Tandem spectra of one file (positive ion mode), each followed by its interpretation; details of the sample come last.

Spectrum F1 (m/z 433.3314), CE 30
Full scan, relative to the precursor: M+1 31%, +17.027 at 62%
57.0709 [42][C4H9+] 67.0860 [29] 71.0864 [100][C5H11+] 85.1017 [55][C6H13+] 149.0234 [50][C8H5O3+] 198.8052 [35] 224.8675 [35] 227.8954 [41]
378.3513 [35]
Which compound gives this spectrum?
Ion C27H45O4+, likely [M+H]+ of C27H44O4; structure open. It comes off at 252 s.
Chance of each structure for C27H44O4 [M+H]+: CC(C)CCCCCCCOC(=O)c1ccccc1C(=O)OCCCCCCC(C)C, p=0.14; 2-O-decyl 1-O-nonyl benzene-1,2-dicarboxylate, CCCCCCCCCCOC(=O)c1ccccc1C(=O)OCCCCCCCCC, p=0.09; other, p=0.77

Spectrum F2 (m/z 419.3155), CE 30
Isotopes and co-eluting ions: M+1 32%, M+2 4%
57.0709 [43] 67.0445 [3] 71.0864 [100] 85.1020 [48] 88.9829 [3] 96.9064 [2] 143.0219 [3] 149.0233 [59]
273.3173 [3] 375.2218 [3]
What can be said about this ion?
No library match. Tentative formulas, best first: C26H43O4+ 0.86. If right, neutral C26H42O4, [M+H]+. If C26H43O4+: assigned ions: 149.0233 C8H5O3+, 85.1020 C6H13+, 71.0864 C5H11+, 57.0709 C4H9+. It comes off at 253 s.

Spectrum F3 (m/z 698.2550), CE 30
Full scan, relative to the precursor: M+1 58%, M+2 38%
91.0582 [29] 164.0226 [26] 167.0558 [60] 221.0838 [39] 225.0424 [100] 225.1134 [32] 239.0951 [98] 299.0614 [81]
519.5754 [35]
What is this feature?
Reads as siloxane background ion. It comes off at 253 s.

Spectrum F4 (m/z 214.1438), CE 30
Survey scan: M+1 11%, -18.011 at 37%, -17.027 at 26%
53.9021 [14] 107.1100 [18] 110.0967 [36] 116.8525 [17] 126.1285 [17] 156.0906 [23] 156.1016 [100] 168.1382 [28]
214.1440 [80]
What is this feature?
Ion formula C11H20NO3+; adduct and structure open. This scan alone may not settle the call. It comes off at 253 s.

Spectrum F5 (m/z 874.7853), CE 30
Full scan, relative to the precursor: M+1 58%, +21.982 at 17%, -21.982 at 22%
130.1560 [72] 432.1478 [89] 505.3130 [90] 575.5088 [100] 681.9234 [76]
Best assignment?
Best ion formula, uncertain: C55H104NO6+. It comes off at 254 s.

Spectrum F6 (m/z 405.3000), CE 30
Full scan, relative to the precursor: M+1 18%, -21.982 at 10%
57.0708 [68][C4H9+] 71.0863 [100][C5H11+] 149.0231 [72][C8H5O3+] 325.7397 [42]
What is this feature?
Tentatively 2-O-(7-methyloctyl) 1-O-octyl benzene-1,2-dicarboxylate, CCCCCCCCOC(=O)c1ccccc1C(=O)OCCCCCCC(C)C or a related isomer (C25H40O4, [M+H]+). It comes off at 254 s.

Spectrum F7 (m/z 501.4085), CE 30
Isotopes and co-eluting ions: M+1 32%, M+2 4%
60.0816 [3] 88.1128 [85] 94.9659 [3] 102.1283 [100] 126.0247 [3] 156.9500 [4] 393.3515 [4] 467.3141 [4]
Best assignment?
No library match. Tentative formulas, best first: C28H57N2O3S+ 0.09. It comes off at 254 s.

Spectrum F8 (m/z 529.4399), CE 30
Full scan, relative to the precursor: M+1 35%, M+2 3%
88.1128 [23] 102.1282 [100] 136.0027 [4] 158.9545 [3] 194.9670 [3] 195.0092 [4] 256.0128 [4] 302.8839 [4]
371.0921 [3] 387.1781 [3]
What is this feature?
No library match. Formula: undetermined. It comes off at 255 s.

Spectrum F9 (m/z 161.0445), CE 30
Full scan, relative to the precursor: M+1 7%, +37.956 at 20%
58.0395 [6] 60.9724 [6] 69.0343 [23][C4H5O+ (loss of C2H4O4)] 72.0872 [6] 92.0744 [7] 97.0287 [10][C5H5O2+ (loss of CH2O2 + H2O)] 99.0083 [8][C4H3O3+ (loss of C2H6O2)] 101.0967 [14]
113.0238 [100][C5H5O3+ (loss of CH4O2)] 125.0241 [7][C6H5O3+ (loss of 2 H2O)] 139.0538 [7]
Identity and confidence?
Best ion formula, uncertain: C6H9O5+. It comes off at 255 s.
Chance of each structure for C6H8O5 [M+H]+: 2-(1,2-dihydroxyethyl)-4-hydroxy-2H-furan-5-one, O=C1OC(C(O)CO)C=C1O, p=0.13; 2-[(1S)-1,2-dihydroxyethyl]-3-hydroxy-2H-furan-5-one, O=C1C=C(O)C(C(O)CO)O1, p=0.05; other, p=0.82

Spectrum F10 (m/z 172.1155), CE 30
57.0709 [63][C4H9+ (loss of C5H9NS)] 59.9912 [22][CH2NS+ (loss of C8H16)] 84.0816 [21][C5H10N+ (loss of C4H8S)] 89.0714 [17] 112.0762 [100] 116.0531 [17][C5H10NS+ (loss of C4H8)]
Which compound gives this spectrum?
Best ion formula, uncertain: C9H18NS+. The call may need more than this one scan. The spectrum may be mixed. It comes off at 257 s.

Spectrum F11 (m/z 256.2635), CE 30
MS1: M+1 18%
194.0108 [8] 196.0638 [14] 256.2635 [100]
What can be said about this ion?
Ion formula C16H34NO+; adduct and structure open. This scan alone may not settle the call. It comes off at 257 s.

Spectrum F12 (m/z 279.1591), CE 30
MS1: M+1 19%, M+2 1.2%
57.0708 [12][C4H9+] 98.9761 [5] 101.0248 [4] 149.0235 [100][C8H5O3+ (loss of C8H18O)] 167.0338 [4][C8H7O4+ (loss of C8H16)] 177.0430 [5] 269.7389 [4]
Identity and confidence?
Ion C16H23O4+, likely [M+H]+ of C16H22O4; structure open. It comes off at 257 s.
Chance of each structure for C16H22O4 [M+H]+: MEHP, CCCCC(CC)COC(=O)c1ccccc1C(=O)O, p=0.30; Dibutyl phthalate, CCCCOC(=O)c1ccccc1C(=O)OCCCC, p=0.08; Octyl hydrogen phthalate, CCCCCCCCOC(=O)c1ccccc1C(=O)O, p=0.06; Diisobutyl phthalate, CC(C)COC(=O)c1ccccc1C(=O)OCC(C)C, p=0.04; other, p=0.52

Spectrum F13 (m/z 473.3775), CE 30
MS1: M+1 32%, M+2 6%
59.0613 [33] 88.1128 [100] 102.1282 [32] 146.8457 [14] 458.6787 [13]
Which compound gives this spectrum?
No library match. Formula: undetermined. It comes off at 258 s.

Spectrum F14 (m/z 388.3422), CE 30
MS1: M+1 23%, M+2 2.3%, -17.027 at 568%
57.0707 [22][C4H9+ (piece *CCCC)] 60.9634 [15] 71.0866 [16][C5H11+] 101.0607 [30][C5H9O2+] 111.0445 [22][C6H7O2+] 129.0547 [100][C6H9O3+] 147.0652 [40][C6H11O4+] 176.9028 [18]
209.0723 [22] 257.1936 [20]
What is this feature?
Likely Di(2-ethylhexyl) adipate, CCCCC(CC)COC(=O)CCCCC(=O)OCC(CC)CCCC (C22H42O4, [M+NH4]+). Class: Fatty Acyls. It comes off at 259 s.
Chance of each structure for C22H42O4 [M+NH4]+: Di(2-ethylhexyl) adipate, CCCCC(CC)COC(=O)CCCCC(=O)OCC(CC)CCCC, p=0.90; other, p=0.10

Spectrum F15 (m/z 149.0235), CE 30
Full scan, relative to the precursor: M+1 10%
52.0225 [17] 105.0337 [59][C7H5O+ (loss of CO2)] 111.8887 [17] 121.0284 [19][C7H5O2+ (loss of CO)] 149.0231 [100][precursor]
Identity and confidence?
Best ion formula, uncertain: C8H5O3+. Possibly formed in the source. It comes off at 259 s.

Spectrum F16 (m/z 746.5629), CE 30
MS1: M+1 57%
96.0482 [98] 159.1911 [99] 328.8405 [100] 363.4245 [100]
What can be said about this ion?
Best ion formula, uncertain: C37H80NO13+. This scan alone may not settle the call. Some main peaks are unassigned, so the spectrum may be mixed. It comes off at 259 s.

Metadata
Organism: Homo sapiens
Mass spectrometer: Thermo Q Exactive Orbitrap
Study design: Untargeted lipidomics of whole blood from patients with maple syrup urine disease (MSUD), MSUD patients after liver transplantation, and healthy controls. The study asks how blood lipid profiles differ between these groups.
Sample metadata: method: reversed-phase C18, positive mode; material: whole blood; extract: methanol; clinical group: healthy control; disease state: Healthy control
Dataset: Untargeted lipidomics characterization of blood samples from patients with maple syrup urine disease (MSUD) in comparison to healthy controls
Accession: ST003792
